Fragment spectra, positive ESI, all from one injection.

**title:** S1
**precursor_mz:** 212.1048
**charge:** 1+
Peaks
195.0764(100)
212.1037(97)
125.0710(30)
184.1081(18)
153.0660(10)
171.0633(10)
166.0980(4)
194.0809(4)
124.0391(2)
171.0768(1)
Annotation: Best ion formula, uncertain: C9H14N3O3+. RT 0.7 min.

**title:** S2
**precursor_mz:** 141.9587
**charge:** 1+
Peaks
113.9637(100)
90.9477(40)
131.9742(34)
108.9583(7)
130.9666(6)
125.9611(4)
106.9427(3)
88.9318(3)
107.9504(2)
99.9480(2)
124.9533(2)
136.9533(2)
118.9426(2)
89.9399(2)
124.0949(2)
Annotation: Reads as inorganic or metal-containing ion. RT 1.2 min.

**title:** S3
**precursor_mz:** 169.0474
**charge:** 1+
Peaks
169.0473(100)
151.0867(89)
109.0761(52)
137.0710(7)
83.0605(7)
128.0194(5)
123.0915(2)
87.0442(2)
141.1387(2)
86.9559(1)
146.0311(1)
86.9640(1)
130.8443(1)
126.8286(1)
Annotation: Best ion formula, uncertain: C6H10NaO4+. RT 0.8 min.

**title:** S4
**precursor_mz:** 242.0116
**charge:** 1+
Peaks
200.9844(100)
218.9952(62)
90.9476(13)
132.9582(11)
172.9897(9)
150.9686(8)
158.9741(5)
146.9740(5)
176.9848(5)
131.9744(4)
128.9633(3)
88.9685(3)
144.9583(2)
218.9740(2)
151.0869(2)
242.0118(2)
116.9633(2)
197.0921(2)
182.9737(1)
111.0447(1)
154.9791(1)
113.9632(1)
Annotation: Reads as inorganic or metal-containing ion. RT 0.9 min.

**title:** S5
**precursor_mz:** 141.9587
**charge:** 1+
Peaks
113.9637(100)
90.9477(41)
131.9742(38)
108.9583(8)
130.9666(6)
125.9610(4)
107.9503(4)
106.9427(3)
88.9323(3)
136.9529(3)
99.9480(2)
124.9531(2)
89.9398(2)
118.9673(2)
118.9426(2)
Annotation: Reads as inorganic or metal-containing ion. RT 1.5 min.

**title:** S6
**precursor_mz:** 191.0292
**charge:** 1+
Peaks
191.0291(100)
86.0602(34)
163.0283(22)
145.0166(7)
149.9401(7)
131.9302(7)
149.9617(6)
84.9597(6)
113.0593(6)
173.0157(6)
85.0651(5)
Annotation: No annotation. RT 1.1 min.

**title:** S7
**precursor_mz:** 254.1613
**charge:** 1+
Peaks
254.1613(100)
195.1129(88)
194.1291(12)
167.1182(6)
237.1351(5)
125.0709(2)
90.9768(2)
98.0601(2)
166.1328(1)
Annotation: Tentatively Verpacamide A, NC(N)=NCCCC1NC(=O)C2CCCN2C1=O or a related isomer (C11H19N5O2, [M+H]+). Likely class: Carboxylic acids and derivatives. RT 1.9 min.
Ranked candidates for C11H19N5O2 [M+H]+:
Verpacamide A, NC(N)=NCCCC1NC(=O)C2CCCN2C1=O (60%)
none of these (40%)

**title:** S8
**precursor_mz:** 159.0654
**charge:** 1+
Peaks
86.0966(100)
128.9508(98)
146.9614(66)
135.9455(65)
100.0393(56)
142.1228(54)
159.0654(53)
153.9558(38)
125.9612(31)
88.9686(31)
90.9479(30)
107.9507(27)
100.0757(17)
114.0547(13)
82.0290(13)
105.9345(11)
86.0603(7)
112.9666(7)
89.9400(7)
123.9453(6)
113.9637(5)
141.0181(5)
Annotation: Reads as inorganic or metal-containing ion. RT 0.8 min.

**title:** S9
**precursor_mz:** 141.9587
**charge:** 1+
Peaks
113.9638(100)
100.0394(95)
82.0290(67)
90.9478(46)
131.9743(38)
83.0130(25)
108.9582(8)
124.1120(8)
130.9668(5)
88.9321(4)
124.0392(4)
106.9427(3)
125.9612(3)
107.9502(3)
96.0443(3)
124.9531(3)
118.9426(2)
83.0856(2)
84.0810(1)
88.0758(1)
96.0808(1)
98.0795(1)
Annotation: Probably not a sample metabolite as such: iron adduct ion, FeC3H4NO2+. RT 0.7 min.

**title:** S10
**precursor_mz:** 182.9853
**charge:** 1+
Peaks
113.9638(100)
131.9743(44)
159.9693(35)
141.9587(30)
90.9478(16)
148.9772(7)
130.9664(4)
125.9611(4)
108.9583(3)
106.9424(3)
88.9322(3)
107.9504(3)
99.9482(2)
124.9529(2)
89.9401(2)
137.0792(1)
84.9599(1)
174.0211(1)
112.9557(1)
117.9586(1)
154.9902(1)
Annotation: Reads as inorganic or metal-containing ion. RT 0.7 min.

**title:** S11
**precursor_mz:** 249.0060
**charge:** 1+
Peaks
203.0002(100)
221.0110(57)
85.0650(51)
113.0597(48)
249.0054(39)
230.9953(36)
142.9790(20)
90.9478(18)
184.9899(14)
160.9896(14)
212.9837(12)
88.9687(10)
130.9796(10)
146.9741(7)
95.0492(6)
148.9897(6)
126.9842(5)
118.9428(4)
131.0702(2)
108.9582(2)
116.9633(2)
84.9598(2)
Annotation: Mass differences fit H2O to 230.9953, CO to 221.0110, CH2O2 to 203.0002, CH2O2 + H2O to 184.9899. Candidate ion formulas, none certain: C8H9O7S+, score 0.34. RT 0.7 min.

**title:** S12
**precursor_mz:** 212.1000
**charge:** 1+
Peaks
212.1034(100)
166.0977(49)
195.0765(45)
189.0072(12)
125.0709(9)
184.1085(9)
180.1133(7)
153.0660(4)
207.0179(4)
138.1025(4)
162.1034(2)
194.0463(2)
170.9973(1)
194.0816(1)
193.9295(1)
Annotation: No annotation. RT 1.1 min.

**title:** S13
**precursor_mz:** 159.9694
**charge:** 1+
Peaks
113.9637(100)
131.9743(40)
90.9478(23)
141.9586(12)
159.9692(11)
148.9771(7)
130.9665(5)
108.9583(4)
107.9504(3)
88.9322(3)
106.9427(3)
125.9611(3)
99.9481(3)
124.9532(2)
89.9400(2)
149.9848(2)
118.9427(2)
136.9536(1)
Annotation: Reads as inorganic or metal-containing ion. RT 1.7 min.

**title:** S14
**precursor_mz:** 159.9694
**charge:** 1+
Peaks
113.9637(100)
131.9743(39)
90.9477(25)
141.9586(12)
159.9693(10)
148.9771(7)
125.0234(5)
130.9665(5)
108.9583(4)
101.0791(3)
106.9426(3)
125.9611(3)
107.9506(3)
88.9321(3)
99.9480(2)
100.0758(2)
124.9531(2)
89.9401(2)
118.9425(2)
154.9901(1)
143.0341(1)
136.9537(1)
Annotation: Reads as inorganic or metal-containing ion. RT 1.0 min.

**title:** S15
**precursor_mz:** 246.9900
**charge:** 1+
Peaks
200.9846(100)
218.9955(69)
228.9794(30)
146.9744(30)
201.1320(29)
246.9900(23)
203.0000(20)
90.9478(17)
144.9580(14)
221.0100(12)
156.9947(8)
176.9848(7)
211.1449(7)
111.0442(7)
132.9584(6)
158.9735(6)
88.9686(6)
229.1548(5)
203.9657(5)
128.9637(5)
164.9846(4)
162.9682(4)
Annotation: Probably not a sample metabolite as such: iron adduct ion, FeC7H11O6+. RT 1.0 min.

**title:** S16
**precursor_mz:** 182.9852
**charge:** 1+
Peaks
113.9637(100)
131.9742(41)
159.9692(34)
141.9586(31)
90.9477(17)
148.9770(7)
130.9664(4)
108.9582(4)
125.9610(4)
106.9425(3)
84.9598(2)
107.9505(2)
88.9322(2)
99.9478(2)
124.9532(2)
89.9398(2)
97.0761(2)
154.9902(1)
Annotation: Reads as inorganic or metal-containing ion. RT 1.3 min.

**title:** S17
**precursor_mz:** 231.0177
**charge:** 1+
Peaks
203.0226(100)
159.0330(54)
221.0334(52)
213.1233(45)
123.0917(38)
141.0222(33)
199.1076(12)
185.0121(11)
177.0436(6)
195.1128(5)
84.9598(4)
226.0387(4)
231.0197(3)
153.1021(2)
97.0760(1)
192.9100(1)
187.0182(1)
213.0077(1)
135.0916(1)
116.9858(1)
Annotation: Probably not a sample metabolite as such: calcium adduct ion, CaC7H11O6+. RT 0.9 min.

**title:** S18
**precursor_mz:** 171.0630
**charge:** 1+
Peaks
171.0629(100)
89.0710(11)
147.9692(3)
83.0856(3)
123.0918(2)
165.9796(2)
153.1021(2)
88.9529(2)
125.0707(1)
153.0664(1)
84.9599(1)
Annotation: Composition C6H12NaO4+; not identified further. This ion alone may not settle the call. RT 0.8 min.

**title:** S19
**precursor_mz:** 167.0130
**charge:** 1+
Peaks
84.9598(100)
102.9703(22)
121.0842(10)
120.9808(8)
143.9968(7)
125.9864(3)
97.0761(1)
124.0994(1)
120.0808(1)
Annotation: Reads as inorganic or metal-containing ion. RT 1.6 min.

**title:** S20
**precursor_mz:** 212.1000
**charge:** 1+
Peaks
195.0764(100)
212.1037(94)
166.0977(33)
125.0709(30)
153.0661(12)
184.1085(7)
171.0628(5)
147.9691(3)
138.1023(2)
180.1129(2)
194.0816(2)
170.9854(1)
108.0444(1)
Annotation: Unknown. RT 0.8 min.

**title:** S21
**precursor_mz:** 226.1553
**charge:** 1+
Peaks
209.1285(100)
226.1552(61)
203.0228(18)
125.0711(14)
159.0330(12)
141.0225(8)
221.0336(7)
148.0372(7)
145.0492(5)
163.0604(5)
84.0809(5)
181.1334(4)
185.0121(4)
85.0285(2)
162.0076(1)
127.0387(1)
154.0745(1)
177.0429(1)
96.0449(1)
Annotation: Mass differences fit NH3 to 209.1285. Best ion formula, uncertain: C11H20N3O2+. This scan alone may not settle the call. RT 1.0 min.
Ranked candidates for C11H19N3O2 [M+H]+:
NCCCCC1NC(=O)C2CCCN2C1=O (17%)
none of these (83%)

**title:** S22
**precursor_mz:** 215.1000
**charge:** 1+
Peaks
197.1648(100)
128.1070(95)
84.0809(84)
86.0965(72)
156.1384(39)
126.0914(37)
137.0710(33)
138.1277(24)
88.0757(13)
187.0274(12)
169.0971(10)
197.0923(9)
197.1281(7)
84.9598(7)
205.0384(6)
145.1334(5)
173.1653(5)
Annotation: Low-mass fragments fit 88.0757 C4H10NO+, 86.0965 C5H12N+, 84.0809 C5H10N+. RT 1.2 min.

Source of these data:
Organism: Serratia plymuthica
MS platform: Q-Exactive
Preparation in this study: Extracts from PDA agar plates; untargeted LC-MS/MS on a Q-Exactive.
Medium: PDA agar
Treatment: monoculture
Dataset: Fusarium - Serratia Interaction
Repository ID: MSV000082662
